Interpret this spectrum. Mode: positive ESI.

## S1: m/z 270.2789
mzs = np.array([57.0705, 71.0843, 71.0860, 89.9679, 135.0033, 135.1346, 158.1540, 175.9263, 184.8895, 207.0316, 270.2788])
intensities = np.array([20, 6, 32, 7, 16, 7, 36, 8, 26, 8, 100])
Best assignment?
C17H36NO+; most likely C17H35NO as [M+H]+. No structure assigned. Estimated probability 0.88. RT 398 s.
Fragment ions: 270.2788 C17H36NO+ (precursor); 158.1540 C9H20NO+; 71.0860 C5H11+; 57.0705 C4H9+
Candidates for C17H35NO [M+H]+, with the chance of each: N-octylnonanamide, CCCCCCCCNC(=O)CCCCCCCC, p=0.19; 7-methyl-N-octyloctanamide, CCCCCCCCNC(=O)CCCCCC(C)C, p=0.06; N,N-dioctylformamide, CCCCCCCCN(C=O)CCCCCCCC, p=0.04; not listed, p=0.71

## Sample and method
Species: Bifidobacterium breve
Mass spectrometer: Q Exactive
Preparation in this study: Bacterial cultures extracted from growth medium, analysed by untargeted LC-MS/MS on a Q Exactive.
Strain: G001025175 | Bifidobacterium breve EX336960VC19
Time: 0 h
Material: bacterial culture
Treatment: bile acids added
Study: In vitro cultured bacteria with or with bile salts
Tags: Bile acids, Mono-culture
